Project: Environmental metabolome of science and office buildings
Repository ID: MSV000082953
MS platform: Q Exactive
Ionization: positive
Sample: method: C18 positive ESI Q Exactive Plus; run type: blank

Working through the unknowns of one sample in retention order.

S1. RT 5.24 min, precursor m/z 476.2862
59.0494, 71 <C3H7O+> | 71.0492, 40 <C4H7O+> | 83.0491, 25 <C5H7O+> | 93.0699, 26 <C7H9+> | 99.0441, 98 <C5H7O2+> | 101.0598, 38 <C5H9O2+> | 107.0856, 40 <C8H11+> | 109.0649, 29 <C7H9O+> | 109.1013, 34 <C8H13+> | 123.0805, 27 <C8H11O+> | 125.0962, 59 | 133.1013, 42 <C10H13+> | 151.1118, 34 <C10H15O+> | 183.1017, 35 <C10H15O3+> | 227.1275, 55 <C12H19O4+> | 253.1434, 100 <C14H21O4+> | 423.2380, 26 <C23H35O7+ (loss of 2 H2O + NH3)> | 441.2484, 55 <C23H37O8+ (loss of H2O + NH3)>
C23H42NO9+; most likely C23H38O9 as [M+NH4]+. No structure assigned.

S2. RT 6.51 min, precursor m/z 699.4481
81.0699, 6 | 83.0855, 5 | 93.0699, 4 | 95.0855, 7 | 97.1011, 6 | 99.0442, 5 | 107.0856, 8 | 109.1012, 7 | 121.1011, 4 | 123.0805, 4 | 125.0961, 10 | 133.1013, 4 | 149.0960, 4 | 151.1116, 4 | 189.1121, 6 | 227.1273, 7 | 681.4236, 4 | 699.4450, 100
By mass alone: 151.1116 C10H15O+, 149.0960 C10H13O+, 133.1013 C10H13+, 123.0805 C8H11O+, 109.1012 C8H13+, 107.0856 C8H11+, 99.0442 C5H7O2+, 97.1011 C7H13+, 95.0855 C7H11+, 93.0699 C7H9+, 83.0855 C6H11+, 81.0699 C6H9+. Formula candidates: C41H63O9+ (score 0.15, explains 91%).

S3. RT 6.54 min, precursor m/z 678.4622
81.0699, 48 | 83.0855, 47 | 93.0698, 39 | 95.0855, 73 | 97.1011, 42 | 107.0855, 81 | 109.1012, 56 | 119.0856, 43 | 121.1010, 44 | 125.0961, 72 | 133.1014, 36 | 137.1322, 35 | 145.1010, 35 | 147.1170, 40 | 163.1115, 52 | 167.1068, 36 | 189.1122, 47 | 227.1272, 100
By mass alone: 167.1068 C10H15O2+, 163.1115 C11H15O+, 147.1170 C11H15+, 145.1010 C11H13+, 137.1322 C10H17+, 133.1014 C10H13+, 119.0856 C9H11+, 109.1012 C8H13+, 107.0855 C8H11+, 97.1011 C7H13+, 95.0855 C7H11+, 93.0698 C7H9+, 83.0855 C6H11+, 81.0699 C6H9+. Formula candidates: C35H68NO9S+ (score 0.22, explains 100%).

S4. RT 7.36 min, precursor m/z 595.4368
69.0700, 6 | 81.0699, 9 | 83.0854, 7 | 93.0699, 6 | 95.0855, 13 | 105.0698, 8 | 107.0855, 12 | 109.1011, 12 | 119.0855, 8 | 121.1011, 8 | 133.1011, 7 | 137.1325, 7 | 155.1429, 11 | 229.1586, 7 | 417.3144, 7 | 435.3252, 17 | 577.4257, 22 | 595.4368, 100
Losses from the precursor: H2O to 577.4257. Formula candidates: C38H59O5+ (score 0.89, explains 100%). Assuming C38H59O5+: peaks explained: 577.4257 C38H57O4+, 435.3252 C30H43O2+, 417.3144 C30H41O+, 229.1586 C16H21O+, 155.1429 C10H19O+, 137.1325 C10H17+, 133.1011 C10H13+, 119.0855 C9H11+, 109.1011 C8H13+, 107.0855 C8H11+, 105.0698 C8H9+, 95.0855 C7H11+, 93.0699 C7H9+, 83.0854 C6H11+, 81.0699 C6H9+, 69.0700 C5H9+.

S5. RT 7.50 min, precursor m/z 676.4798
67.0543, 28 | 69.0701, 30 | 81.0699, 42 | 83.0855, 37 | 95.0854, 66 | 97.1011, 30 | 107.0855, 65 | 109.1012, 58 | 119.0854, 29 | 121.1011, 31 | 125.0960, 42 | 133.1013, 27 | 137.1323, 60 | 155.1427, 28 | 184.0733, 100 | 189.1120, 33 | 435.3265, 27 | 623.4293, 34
By mass alone: 155.1427 C10H19O+, 137.1323 C10H17+, 133.1013 C10H13+, 119.0854 C9H11+, 109.1012 C8H13+, 107.0855 C8H11+, 97.1011 C7H13+, 95.0854 C7H11+, 83.0855 C6H11+, 81.0699 C6H9+, 69.0701 C5H9+, 67.0543 C5H7+. Formula candidates: C39H66NO8+ (score 0.27, explains 92%).

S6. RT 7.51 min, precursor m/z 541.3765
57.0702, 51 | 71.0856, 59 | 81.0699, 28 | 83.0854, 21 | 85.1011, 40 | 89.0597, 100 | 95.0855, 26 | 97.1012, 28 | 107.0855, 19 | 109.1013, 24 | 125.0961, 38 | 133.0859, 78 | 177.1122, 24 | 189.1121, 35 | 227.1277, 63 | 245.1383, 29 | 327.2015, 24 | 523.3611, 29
By mass alone: 133.0859 C6H13O3+, 109.1013 C8H13+, 107.0855 C8H11+, 97.1012 C7H13+, 95.0855 C7H11+, 89.0597 C4H9O2+, 85.1011 C6H13+, 83.0854 C6H11+, 81.0699 C6H9+, 71.0856 C5H11+, 57.0702 C4H9+. Commonly read as 133.0859 (polyethylene glycol unit), 89.0597 (polyethylene glycol unit), though other structures fit. Formula candidates: C27H57O8S+ (score 0.08, explains 95%).

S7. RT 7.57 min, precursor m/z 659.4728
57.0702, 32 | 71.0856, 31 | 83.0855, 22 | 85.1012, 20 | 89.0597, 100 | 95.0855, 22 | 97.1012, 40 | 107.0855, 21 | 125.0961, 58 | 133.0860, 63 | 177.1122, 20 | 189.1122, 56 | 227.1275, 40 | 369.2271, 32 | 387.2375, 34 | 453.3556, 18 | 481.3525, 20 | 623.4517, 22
Losses from the precursor: 2 H2O to 623.4517. Formula candidates: C36H67O10+ (score 0.85, explains 96%). If right, neutral C36H66O10, [M+H]+. Assuming C36H67O10+: main product ions: 623.4517 C36H63O8+, 481.3525 C28H49O6+, 387.2375 C20H35O7+, 369.2271 C20H33O6+, 227.1275 C12H19O4+, 189.1122 C9H17O4+, 107.0855 C8H11+, 97.1012 C7H13+, 95.0855 C7H11+, 85.1012 C6H13+, 83.0855 C6H11+, 71.0856 C5H11+, 57.0702 C4H9+.

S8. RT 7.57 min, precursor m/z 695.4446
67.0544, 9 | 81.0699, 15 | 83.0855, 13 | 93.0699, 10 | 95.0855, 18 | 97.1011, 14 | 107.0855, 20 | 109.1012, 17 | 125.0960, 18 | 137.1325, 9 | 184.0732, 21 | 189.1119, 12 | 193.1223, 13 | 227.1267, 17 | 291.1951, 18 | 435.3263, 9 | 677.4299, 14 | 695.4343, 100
By mass alone: 137.1325 C10H17+, 109.1012 C8H13+, 107.0855 C8H11+, 97.1011 C7H13+, 95.0855 C7H11+, 93.0699 C7H9+, 83.0855 C6H11+, 81.0699 C6H9+, 67.0544 C5H7+.

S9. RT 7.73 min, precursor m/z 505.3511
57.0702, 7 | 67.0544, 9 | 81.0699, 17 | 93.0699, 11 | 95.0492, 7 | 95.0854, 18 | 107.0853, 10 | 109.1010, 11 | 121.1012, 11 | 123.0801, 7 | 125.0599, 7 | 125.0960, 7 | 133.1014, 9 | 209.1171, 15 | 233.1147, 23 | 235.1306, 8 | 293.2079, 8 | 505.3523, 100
By mass alone: 133.1014 C10H13+, 125.0599 C7H9O2+, 123.0801 C8H11O+, 109.1010 C8H13+, 107.0853 C8H11+, 95.0854 C7H11+, 95.0492 C6H7O+, 93.0699 C7H9+, 81.0699 C6H9+, 67.0544 C5H7+, 57.0702 C4H9+.

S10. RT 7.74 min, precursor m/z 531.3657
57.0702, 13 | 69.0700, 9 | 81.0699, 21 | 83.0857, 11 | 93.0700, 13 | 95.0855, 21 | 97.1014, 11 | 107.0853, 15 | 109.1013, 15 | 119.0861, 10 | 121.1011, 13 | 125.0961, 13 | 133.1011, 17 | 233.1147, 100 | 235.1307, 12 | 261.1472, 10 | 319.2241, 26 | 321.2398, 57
By mass alone: 133.1011 C10H13+, 119.0861 C9H11+, 109.1013 C8H13+, 107.0853 C8H11+, 97.1014 C7H13+, 95.0855 C7H11+, 93.0700 C7H9+, 83.0857 C6H11+, 81.0699 C6H9+, 69.0700 C5H9+, 57.0702 C4H9+. Formula candidates: C30H52NaO6+ (score 0.08, explains 96%).

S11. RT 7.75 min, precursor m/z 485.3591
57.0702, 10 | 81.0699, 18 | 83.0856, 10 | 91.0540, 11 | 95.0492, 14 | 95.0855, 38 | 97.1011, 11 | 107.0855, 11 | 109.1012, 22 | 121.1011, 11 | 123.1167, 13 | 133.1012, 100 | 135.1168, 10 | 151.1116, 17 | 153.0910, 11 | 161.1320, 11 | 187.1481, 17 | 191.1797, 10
Formula candidates: C26H49N2O6+ (score 0.50, explains 100%). Assuming C26H49N2O6+: main product ions: 191.1797 C14H23+, 187.1481 C14H19+, 161.1320 C12H17+, 153.0910 C9H13O2+, 151.1116 C10H15O+, 135.1168 C10H15+, 133.1012 C10H13+, 123.1167 C9H15+, 109.1012 C8H13+, 107.0855 C8H11+, 97.1011 C7H13+, 95.0855 C7H11+, 95.0492 C6H7O+, 91.0540 C7H7+, 83.0856 C6H11+, 81.0699 C6H9+, 57.0702 C4H9+. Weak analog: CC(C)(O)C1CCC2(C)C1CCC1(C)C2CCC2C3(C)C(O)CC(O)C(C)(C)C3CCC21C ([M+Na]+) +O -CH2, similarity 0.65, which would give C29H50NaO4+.

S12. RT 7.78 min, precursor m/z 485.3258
69.0699, 16 <C5H9+> | 81.0699, 28 <C6H9+> | 83.0855, 15 <C6H11+> | 93.0698, 16 <C7H9+> | 95.0491, 18 <C6H7O+> | 95.0855, 44 <C7H11+> | 107.0854, 18 <C8H11+> | 109.1012, 32 <C8H13+> | 121.1011, 20 | 123.1167, 19 <C9H15+> | 133.1011, 100 <C10H13+> | 135.1164, 15 <C10H15+> | 147.1168, 17 <C11H15+> | 161.1322, 23 <C12H17+> | 187.1478, 19 <C14H19+> | 191.1794, 15 <C14H23+> | 425.3019, 17 | 485.3233, 42 <precursor>
Best ion formula, uncertain: C22H49N2O7S+. This ion alone may not settle the call.

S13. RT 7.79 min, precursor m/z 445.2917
69.0700, 13 <C5H9+> | 71.0856, 13 <C5H11+> | 81.0699, 19 <C6H9+> | 83.0857, 10 <C6H11+> | 95.0854, 16 <C7H11+> | 107.0855, 14 <C8H11+> | 109.1011, 16 <C8H13+> | 121.1011, 11 | 133.1010, 10 <C10H13+> | 175.1118, 10 <C12H15O+> | 191.1066, 22 <C12H15O2+> | 225.0758, 10 <C11H13O5+> | 287.1999, 10 <C19H27O2+> | 319.2240, 82 <C18H32NaO3+> | 320.2274, 10 | 409.3483, 12 | 427.3592, 34 | 445.2920, 100 <precursor>
Best ion formula, uncertain: C25H42NaO5+. The call may need more than this one scan.

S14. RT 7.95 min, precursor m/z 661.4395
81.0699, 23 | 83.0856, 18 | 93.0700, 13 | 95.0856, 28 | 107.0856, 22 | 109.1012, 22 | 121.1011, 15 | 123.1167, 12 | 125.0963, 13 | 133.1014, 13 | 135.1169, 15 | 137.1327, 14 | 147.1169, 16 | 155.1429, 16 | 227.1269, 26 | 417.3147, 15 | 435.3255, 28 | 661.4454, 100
By mass alone: 155.1429 C10H19O+, 147.1169 C11H15+, 137.1327 C10H17+, 135.1169 C10H15+, 133.1014 C10H13+, 123.1167 C9H15+, 109.1012 C8H13+, 107.0856 C8H11+, 95.0856 C7H11+, 93.0700 C7H9+, 83.0856 C6H11+, 81.0699 C6H9+.

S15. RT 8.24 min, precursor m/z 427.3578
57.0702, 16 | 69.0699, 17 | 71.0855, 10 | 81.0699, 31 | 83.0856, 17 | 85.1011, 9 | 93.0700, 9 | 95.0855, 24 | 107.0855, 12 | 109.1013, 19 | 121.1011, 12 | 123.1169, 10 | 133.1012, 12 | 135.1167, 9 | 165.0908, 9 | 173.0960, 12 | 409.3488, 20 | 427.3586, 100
By mass alone: 135.1167 C10H15+, 133.1012 C10H13+, 123.1169 C9H15+, 109.1013 C8H13+, 107.0855 C8H11+, 95.0855 C7H11+, 93.0700 C7H9+, 85.1011 C6H13+, 83.0856 C6H11+, 81.0699 C6H9+, 71.0855 C5H11+, 69.0699 C5H9+, 57.0702 C4H9+.

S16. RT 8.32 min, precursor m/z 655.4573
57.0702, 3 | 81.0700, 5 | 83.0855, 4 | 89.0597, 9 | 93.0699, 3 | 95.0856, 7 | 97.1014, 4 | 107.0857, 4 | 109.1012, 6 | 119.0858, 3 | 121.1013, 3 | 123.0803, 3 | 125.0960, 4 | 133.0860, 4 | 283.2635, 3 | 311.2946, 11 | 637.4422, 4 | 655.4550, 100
By mass alone: 133.0860 C6H13O3+, 123.0803 C8H11O+, 119.0858 C9H11+, 109.1012 C8H13+, 107.0857 C8H11+, 97.1014 C7H13+, 95.0856 C7H11+, 93.0699 C7H9+, 89.0597 C4H9O2+, 83.0855 C6H11+, 81.0700 C6H9+, 57.0702 C4H9+. Commonly read as 133.0860 (polyethylene glycol unit), 89.0597 (polyethylene glycol unit), though other structures fit.

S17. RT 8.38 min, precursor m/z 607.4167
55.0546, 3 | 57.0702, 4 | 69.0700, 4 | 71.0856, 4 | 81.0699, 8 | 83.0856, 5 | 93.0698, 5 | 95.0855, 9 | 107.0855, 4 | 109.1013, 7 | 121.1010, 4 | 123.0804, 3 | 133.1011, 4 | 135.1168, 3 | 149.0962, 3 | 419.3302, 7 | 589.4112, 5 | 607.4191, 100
By mass alone: 149.0962 C10H13O+, 135.1168 C10H15+, 133.1011 C10H13+, 123.0804 C8H11O+, 109.1013 C8H13+, 107.0855 C8H11+, 95.0855 C7H11+, 93.0698 C7H9+, 83.0856 C6H11+, 81.0699 C6H9+, 71.0856 C5H11+, 69.0700 C5H9+, 57.0702 C4H9+, 55.0546 C4H7+. Formula candidates: C33H60NaO8+ (score 0.14, explains 95%).

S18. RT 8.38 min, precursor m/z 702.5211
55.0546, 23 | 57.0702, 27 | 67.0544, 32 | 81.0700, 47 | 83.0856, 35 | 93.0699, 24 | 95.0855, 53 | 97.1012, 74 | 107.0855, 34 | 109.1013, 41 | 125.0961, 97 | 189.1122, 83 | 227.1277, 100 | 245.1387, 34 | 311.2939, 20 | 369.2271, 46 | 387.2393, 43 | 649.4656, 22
By mass alone: 109.1013 C8H13+, 107.0855 C8H11+, 97.1012 C7H13+, 95.0855 C7H11+, 93.0699 C7H9+, 83.0856 C6H11+, 81.0700 C6H9+, 67.0544 C5H7+, 57.0702 C4H9+, 55.0546 C4H7+.

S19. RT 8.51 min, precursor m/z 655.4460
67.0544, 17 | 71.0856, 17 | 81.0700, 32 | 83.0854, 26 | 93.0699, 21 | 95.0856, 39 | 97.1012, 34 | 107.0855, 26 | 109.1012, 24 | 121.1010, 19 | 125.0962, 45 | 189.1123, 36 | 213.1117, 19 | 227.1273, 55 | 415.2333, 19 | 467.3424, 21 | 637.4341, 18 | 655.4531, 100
Losses from the precursor: H2O to 637.4341. Formula candidates: C42H59N2O4+ (score 0.54, explains 96%). If right, neutral C42H58N2O4, [M+H]+. Assuming C42H59N2O4+: assigned ions: 637.4341 C42H57N2O3+, 467.3424 C33H43N2+, 227.1273 C12H19O4+, 213.1117 C11H17O4+, 189.1123 C9H17O4+, 109.1012 C8H13+, 107.0855 C8H11+, 97.1012 C7H13+, 95.0856 C7H11+, 93.0699 C7H9+, 83.0854 C6H11+, 81.0700 C6H9+, 71.0856 C5H11+, 67.0544 C5H7+.

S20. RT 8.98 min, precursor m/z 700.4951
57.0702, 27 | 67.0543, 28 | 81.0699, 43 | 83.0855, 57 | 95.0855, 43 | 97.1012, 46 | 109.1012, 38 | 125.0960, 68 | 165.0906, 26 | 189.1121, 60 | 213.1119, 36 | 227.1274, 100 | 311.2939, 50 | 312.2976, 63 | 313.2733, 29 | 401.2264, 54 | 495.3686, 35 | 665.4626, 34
By mass alone: 109.1012 C8H13+, 97.1012 C7H13+, 95.0855 C7H11+, 83.0855 C6H11+, 81.0699 C6H9+, 67.0543 C5H7+, 57.0702 C4H9+.

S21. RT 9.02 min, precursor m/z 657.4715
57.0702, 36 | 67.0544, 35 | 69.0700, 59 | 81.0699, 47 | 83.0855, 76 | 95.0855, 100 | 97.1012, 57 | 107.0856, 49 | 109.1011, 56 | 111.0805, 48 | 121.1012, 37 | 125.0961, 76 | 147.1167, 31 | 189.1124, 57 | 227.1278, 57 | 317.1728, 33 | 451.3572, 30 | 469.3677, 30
Formula candidates: C40H65O7+ (score 0.76, explains 96%). If right, neutral C40H64O7, [M+H]+. Assuming C40H65O7+: fragments: 469.3677 C31H49O3+, 451.3572 C31H47O2+, 227.1278 C12H19O4+, 189.1124 C9H17O4+, 147.1167 C11H15+, 111.0805 C7H11O+, 109.1011 C8H13+, 107.0856 C8H11+, 97.1012 C7H13+, 95.0855 C7H11+, 83.0855 C6H11+, 81.0699 C6H9+, 69.0700 C5H9+, 67.0544 C5H7+, 57.0702 C4H9+.

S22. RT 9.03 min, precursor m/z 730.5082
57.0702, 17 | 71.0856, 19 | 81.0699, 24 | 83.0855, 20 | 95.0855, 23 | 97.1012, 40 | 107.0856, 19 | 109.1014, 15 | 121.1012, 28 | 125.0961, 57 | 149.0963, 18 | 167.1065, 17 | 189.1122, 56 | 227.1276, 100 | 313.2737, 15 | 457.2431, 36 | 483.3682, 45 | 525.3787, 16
By mass alone: 149.0963 C10H13O+, 109.1014 C8H13+, 107.0856 C8H11+, 97.1012 C7H13+, 95.0855 C7H11+, 83.0855 C6H11+, 81.0699 C6H9+, 71.0856 C5H11+, 57.0702 C4H9+. Formula candidates: C39H72NO11+ (score 0.36, explains 100%).

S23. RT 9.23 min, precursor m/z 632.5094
57.0702, 37 <C4H9+> | 71.0856, 50 <C5H11+> | 81.0698, 44 <C6H9+> | 83.0855, 40 <C6H11+> | 95.0854, 56 <C7H11+> | 97.1012, 63 <C7H13+> | 107.0855, 31 <C8H11+> | 125.0960, 94 | 143.1064, 31 <C8H15O2+> | 217.1427, 39 <C11H21O4+> | 249.1093, 63 | 263.1255, 33 | 313.2730, 100 <C19H37O3+> | 349.1624, 34 | 359.2421, 58 <C19H35O6+> | 455.3729, 75 <C27H51O5+> | 477.3542, 37 | 597.4722, 35 <C35H65O7+ (loss of H2O + NH3)>
Best ion formula, uncertain: C35H70NO8+.

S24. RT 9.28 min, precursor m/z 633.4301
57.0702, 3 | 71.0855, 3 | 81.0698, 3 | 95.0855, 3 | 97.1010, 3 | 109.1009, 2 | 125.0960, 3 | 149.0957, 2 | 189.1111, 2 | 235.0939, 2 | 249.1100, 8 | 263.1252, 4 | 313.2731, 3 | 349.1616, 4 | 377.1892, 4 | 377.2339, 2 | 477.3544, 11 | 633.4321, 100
By mass alone: 149.0957 C10H13O+, 109.1009 C8H13+, 97.1010 C7H13+, 95.0855 C7H11+, 81.0698 C6H9+, 71.0855 C5H11+, 57.0702 C4H9+.

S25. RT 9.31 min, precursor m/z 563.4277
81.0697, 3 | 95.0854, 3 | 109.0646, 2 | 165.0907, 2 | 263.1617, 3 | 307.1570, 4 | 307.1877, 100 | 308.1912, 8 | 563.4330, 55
Formula candidates: C32H60NaO6+ (score 0.18, explains 85%).
